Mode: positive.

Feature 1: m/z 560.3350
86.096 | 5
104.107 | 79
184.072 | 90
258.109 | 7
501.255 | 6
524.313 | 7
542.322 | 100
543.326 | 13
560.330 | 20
Probably LPC 20:4;O, C28H50NO8P, as [M+H]+. tR 45.2 min.
Annotated peaks: 86.096 C5H12N+; 104.107 C5H14NO+; 184.072 C5H15NO4P+; 258.109 C8H21NO6P+; 524.313 C28H47NO6P+ (2 H2O lost); 542.322 C28H49NO7P+ (H2O lost); 560.330 precursor

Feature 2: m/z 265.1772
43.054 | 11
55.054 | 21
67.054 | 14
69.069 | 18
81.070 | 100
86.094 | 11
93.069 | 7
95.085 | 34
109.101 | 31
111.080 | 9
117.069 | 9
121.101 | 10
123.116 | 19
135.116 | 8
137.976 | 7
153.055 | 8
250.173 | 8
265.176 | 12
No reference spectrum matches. No confident formula. By mass alone: 123.116 C9H15+, 109.101 C8H13+, 95.085 C7H11+, 81.070 C6H9+, 69.069 C5H9+, 67.054 C5H7+, 55.054 C4H7+, 43.054 C3H7+. tR 45.3 min.

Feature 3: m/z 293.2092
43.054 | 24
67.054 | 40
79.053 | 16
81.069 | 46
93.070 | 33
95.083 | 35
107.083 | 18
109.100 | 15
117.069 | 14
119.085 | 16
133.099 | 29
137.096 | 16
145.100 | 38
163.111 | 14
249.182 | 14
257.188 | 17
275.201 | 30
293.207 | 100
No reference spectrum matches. Formula candidates: C16H30NaO3+, score 0.11. Losses from the precursor: 2 H2O to 257.188. By mass alone: 145.100 C11H13+, 119.085 C9H11+, 117.069 C9H9+, 93.070 C7H9+, 81.069 C6H9+, 67.054 C5H7+, 43.054 C3H7+. tR 45.3 min.

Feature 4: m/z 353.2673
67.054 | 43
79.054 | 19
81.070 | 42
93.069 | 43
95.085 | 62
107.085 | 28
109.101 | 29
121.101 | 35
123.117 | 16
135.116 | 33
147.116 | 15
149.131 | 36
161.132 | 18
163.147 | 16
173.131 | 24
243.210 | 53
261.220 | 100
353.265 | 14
A weak lead: MG 18:3, C21H36O4, [M+H]+. tR 45.4 min.
Annotated peaks: 67.054 C5H7+; 79.054 C6H7+; 81.070 C6H9+; 93.069 C7H9+; 95.085 C7H11+; 107.085 C8H11+; 109.101 C8H13+; 121.101 C9H13+; 123.117 C9H15+; 135.116 C10H15+; 147.116 C11H15+; 149.131 C11H17+; 161.132 C12H17+ (C9H20O4 lost); 163.147 C12H19+ (C9H18O4 lost); 173.131 C13H17+ (C8H20O4 lost); 243.210 C18H27+ (C3H10O4 lost); 261.220 C18H29O+ (C3H8O3 lost); 353.265 precursor

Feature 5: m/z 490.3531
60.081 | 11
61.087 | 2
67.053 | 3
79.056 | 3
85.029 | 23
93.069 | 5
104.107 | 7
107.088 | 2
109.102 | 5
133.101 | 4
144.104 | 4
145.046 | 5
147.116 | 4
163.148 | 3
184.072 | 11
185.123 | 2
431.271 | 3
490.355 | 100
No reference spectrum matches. Formula candidates: C29H48NO5+, score 0.60. Assuming C29H48NO5+: assigned ions: 163.148 C12H19+, 147.116 C11H15+, 133.101 C10H13+, 109.102 C8H13+, 104.107 C5H14NO+, 93.069 C7H9+, 85.029 C4H5O2+, 60.081 C3H10N+. tR 45.5 min.

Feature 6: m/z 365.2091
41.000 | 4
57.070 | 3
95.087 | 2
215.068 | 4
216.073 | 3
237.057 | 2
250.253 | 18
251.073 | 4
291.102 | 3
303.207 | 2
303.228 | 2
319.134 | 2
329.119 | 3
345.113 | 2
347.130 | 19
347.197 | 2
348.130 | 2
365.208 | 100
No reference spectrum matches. No confident formula. By mass alone: 57.070 C4H9+. tR 45.6 min.

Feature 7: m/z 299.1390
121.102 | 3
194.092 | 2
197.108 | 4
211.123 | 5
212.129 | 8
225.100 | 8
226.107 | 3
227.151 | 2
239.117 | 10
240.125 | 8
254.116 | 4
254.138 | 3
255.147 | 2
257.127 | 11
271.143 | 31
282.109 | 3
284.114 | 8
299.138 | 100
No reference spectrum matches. Formula candidates: C17H19N2O3+, score 0.97. Top candidate: [M+H]+ of C17H18N2O3. Assuming C17H19N2O3+: fragment formulas: 271.143 C16H19N2O2+, 257.127 C15H17N2O2+, 239.117 C15H15N2O+, 211.123 C14H15N2+, 121.102 C9H13+. Losses from the precursor: CO to 271.143, C2H4O2 to 239.117. tR 45.7 min.

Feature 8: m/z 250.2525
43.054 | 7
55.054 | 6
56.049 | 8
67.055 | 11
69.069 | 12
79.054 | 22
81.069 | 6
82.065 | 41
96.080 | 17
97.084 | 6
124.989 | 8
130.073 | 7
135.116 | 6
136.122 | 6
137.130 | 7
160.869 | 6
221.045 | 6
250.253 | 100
Best ion formula, uncertain: C17H32N+. tR 45.7 min.
Annotated peaks: 43.054 C3H7+; 55.054 C4H7+ (C13H25N lost); 56.049 C3H6N+ (C14H26 lost); 69.069 C5H9+ (C12H23N lost); 79.054 C6H7+ (C11H25N lost); 81.069 C6H9+ (C11H23N lost); 82.065 C5H8N+ (C12H24 lost); 96.080 C6H10N+ (C11H22 lost); 135.116 C10H15+ (C7H17N lost); 250.253 precursor

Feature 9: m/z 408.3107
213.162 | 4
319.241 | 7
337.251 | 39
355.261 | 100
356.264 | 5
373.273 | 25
Likely 7alpha-hydroxy-3-oxo-5beta-cholan-24-oate, CC(CCC(=O)O)C1CCC2C3C(O)CC4CC(=O)CCC4(C)C3CCC12C or a close isomer (C24H38O4, [M+NH4]+). tR 45.8 min.
Possible structures for C24H38O4 [M+NH4]+ (probability): 12alpha-hydroxy-3-oxo-5beta-cholan-24-oate, CC(CCC(=O)O)C1CCC2C3CCC4CC(=O)CCC4(C)C3CC(O)C12C, p=0.28; 7alpha-hydroxy-3-oxo-5beta-cholan-24-oate, CC(CCC(=O)O)C1CCC2C3C(O)CC4CC(=O)CCC4(C)C3CCC12C, p=0.21; CC(CCC(=O)O)C1CCC2C3CC(=O)C4CC(O)CCC4(C)C3CCC12C, p=0.03; something else, p=0.48
Annotated peaks: 319.241 C24H31+ (H11NO4 lost); 337.251 C24H33O+ (H9NO3 lost); 355.261 C24H35O2+ (2 H2O + NH3 lost); 373.273 C24H37O3+ (H2O + NH3 lost)

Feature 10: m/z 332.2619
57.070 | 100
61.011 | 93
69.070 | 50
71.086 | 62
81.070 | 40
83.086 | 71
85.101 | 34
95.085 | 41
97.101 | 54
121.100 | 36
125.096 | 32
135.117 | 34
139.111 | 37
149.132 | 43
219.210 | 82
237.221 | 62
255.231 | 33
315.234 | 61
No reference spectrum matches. Formula candidates: C18H38NO2S+, score 0.59. Top candidate: [M+H]+ of C18H37NO2S. Assuming C18H38NO2S+: main product ions: 315.234 C18H35O2S+, 255.231 C16H31O2+, 237.221 C16H29O+, 219.210 C16H27+, 149.132 C11H17+, 139.111 C9H15O+, 135.117 C10H15+, 125.096 C8H13O+, 121.100 C9H13+, 97.101 C7H13+, 95.085 C7H11+, 85.101 C6H13+, 83.086 C6H11+, 81.070 C6H9+, 71.086 C5H11+, 69.070 C5H9+, 61.011 C2H5S+, 57.070 C4H9+. Losses from the precursor: NH3 to 315.234. tR 45.8 min.

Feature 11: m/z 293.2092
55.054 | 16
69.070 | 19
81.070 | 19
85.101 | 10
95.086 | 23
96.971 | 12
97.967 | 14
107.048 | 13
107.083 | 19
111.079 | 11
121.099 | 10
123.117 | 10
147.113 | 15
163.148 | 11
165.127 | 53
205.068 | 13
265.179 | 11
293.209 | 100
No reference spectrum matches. No confident formula. By mass alone: 123.117 C9H15+, 85.101 C6H13+, 81.070 C6H9+, 69.070 C5H9+, 55.054 C4H7+. tR 45.9 min.

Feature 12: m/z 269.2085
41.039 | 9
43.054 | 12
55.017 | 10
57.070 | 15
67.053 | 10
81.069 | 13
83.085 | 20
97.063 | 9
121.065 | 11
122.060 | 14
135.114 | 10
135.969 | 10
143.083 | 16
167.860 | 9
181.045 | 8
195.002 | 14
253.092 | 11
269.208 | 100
Ion formula C14H30NaO3+; adduct and structure open. Another ion of the same compound would help confirm this. tR 45.9 min.

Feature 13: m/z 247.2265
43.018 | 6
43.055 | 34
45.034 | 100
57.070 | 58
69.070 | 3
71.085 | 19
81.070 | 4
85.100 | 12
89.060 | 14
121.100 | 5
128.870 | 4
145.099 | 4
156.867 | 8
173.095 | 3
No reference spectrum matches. No confident formula. By mass alone: 89.060 C4H9O2+, 85.100 C6H13+, 71.085 C5H11+, 57.070 C4H9+, 43.018 C2H3O+. tR 46.0 min.

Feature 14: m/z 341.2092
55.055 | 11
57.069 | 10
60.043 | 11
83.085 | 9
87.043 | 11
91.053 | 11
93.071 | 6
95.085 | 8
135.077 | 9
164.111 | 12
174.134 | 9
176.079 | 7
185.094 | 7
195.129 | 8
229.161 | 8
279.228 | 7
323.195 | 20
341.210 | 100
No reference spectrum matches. No confident formula. By mass alone: 174.134 C6H16N5O+, 95.085 C7H11+, 83.085 C6H11+, 57.069 C4H9+. tR 46.0 min.

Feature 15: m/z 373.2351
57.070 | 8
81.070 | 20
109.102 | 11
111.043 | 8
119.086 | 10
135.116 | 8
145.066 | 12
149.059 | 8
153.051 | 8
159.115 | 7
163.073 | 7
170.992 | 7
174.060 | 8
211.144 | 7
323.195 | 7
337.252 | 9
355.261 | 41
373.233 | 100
Best ion formula, uncertain: C21H34NaO4+. tR 46.0 min.

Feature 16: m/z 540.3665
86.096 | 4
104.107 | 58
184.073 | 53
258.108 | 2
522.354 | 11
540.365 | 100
Ion C26H55NO8P+, likely [M+H]+ of C26H54NO8P; structure open. tR 46.1 min.
Annotated peaks: 86.096 C5H12N+; 104.107 C5H14NO+; 184.073 C5H15NO4P+; 522.354 C26H53NO7P+ (H2O lost); 540.365 precursor

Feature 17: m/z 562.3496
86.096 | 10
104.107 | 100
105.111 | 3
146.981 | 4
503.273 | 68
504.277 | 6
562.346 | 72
A weak lead: LPC 18:0;O, C26H54NO8P, [M+Na]+. tR 46.1 min.
Annotated peaks: 86.096 C5H12N+; 104.107 C5H14NO+; 146.981 C2H5NaO4P+; 503.273 C23H45NaO8P+ (C3H9N lost); 562.346 precursor

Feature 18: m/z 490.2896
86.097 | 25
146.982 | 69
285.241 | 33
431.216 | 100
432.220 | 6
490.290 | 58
A weak lead: LPC 14:0, C22H46NO7P, [M+Na]+. tR 46.2 min.
Annotated peaks: 86.097 C5H12N+; 146.982 C2H5NaO4P+; 285.241 C17H33O3+; 431.216 C19H37NaO7P+ (C3H9N lost); 490.290 precursor

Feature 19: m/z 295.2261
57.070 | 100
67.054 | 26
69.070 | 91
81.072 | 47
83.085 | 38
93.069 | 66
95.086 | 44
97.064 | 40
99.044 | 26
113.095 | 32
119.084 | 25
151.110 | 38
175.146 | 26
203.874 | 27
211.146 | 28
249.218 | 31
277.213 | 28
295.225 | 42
Ion formula C18H31O3+; adduct and structure open. tR 46.4 min.

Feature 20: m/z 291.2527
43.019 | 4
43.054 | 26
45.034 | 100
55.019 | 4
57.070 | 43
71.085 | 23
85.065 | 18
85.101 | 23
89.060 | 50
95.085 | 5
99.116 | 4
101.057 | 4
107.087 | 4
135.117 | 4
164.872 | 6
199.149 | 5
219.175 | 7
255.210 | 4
Tentatively 2-[2-(2-decoxyethoxy)ethoxy]ethanol, CCCCCCCCCCOCCOCCOCCO or a related isomer (C16H34O4, [M+H]+). Class: Organooxygen compounds. tR 46.4 min.
Possible structures for C16H34O4 [M+H]+ (probability): 2-[2-(2-decoxyethoxy)ethoxy]ethanol, CCCCCCCCCCOCCOCCOCCO, p=0.52; something else, p=0.48
Annotated peaks: 43.054 C3H7+; 45.034 C2H5O+; 57.070 C4H9+; 71.085 C5H11+; 85.065 C5H9O+; 85.101 C6H13+; 95.085 C7H11+ (C9H24O4 lost); 135.117 C10H15+ (C6H20O4 lost)

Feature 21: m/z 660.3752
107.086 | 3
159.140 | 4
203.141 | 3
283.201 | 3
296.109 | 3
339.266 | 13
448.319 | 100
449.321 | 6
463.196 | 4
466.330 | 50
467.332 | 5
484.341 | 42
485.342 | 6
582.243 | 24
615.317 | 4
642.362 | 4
Ion C36H54NO10+, likely [M+H]+ of C36H53NO10; structure open. tR 46.5 min.
Annotated peaks: 339.266 C24H35O+; 448.319 C30H42NO2+; 466.330 C30H44NO3+ (C6H10O7 lost); 484.341 C30H46NO4+ (C6H8O6 lost); 615.317 C34H47O10+ (C2H7N lost); 642.362 C36H52NO9+ (H2O lost)

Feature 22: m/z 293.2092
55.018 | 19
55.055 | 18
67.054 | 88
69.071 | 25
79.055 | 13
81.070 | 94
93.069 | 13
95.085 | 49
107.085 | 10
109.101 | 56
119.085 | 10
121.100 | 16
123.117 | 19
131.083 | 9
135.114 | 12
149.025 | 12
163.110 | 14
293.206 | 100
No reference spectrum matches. No confident formula. By mass alone: 123.117 C9H15+, 121.100 C9H13+, 119.085 C9H11+, 109.101 C8H13+, 107.085 C8H11+, 95.085 C7H11+, 93.069 C7H9+, 81.070 C6H9+, 79.055 C6H7+, 67.054 C5H7+, 55.055 C4H7+, 55.018 C3H3O+. tR 46.6 min.

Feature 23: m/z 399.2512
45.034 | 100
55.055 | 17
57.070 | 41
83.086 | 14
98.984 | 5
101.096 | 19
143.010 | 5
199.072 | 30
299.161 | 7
Likely Tri(butoxyethyl)phosphate, CCCCOCCOP(=O)(OCCOCCCC)OCCOCCCC (C18H39O7P, [M+H]+). tR 46.6 min.
Possible structures for C18H39O7P [M+H]+ (probability): Tri(butoxyethyl)phosphate, CCCCOCCOP(=O)(OCCOCCCC)OCCOCCCC, p=0.86; tris[2-(2-methylpropoxy)ethyl] phosphate, CC(C)COCCOP(=O)(OCCOCC(C)C)OCCOCC(C)C, p=0.05; something else, p=0.09
Annotated peaks: 45.034 C2H5O+; 55.055 C4H7+; 57.070 C4H9+ from *CCCC; 83.086 C6H11+; 98.984 H4O4P+; 101.096 C6H13O+ from *CCOCCCC; 143.010 C2H8O5P+; 199.072 C6H16O5P+; 299.161 C12H28O6P+ from *OP(=O)(OCCOCCCC)OCCOCCCC

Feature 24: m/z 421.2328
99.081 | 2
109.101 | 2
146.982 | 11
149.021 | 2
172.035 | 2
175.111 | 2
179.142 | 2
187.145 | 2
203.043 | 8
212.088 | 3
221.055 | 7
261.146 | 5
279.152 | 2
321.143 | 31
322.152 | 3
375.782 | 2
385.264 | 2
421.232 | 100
Tentatively Tri(butoxyethyl)phosphate, CCCCOCCOP(=O)(OCCOCCCC)OCCOCCCC (C18H39O7P, [M+Na]+). Class: Organic phosphoric acids and derivatives. tR 46.7 min.
Possible structures for C18H39O7P [M+Na]+ (probability): Tri(butoxyethyl)phosphate, CCCCOCCOP(=O)(OCCOCCCC)OCCOCCCC, p=0.65; something else, p=0.35
Annotated peaks: 99.081 C6H11O+; 109.101 C8H13+; 146.982 C2H5NaO4P+; 175.111 C12H15O+; 179.142 C12H19O+; 203.043 C6H13NaO4P+; 221.055 C6H15NaO5P+; 321.143 C12H27NaO6P+ (C6H12O lost); 421.232 precursor

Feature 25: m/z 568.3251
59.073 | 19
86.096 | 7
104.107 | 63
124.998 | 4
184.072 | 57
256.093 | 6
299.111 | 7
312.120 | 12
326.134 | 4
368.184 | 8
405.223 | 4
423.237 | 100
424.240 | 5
A weak lead: PC 18:1;O2, C26H50NO10P, [M+H]+. tR 46.7 min.
Annotated peaks: 86.096 C5H12N+; 104.107 C5H14NO+; 184.072 C5H15NO4P+; 256.093 C8H19NO6P+; 299.111 C14H19O7+; 312.120 C11H23NO7P+; 368.184 C15H31NO7P+; 423.237 C23H35O7+ (C3H16NO3P lost)

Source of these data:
Sample origin: Homo sapiens
MS platform: 6545 Q-TOF LC/MS
Project: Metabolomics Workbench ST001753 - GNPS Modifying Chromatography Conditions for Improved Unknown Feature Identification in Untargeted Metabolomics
Tags: GNPS
Repository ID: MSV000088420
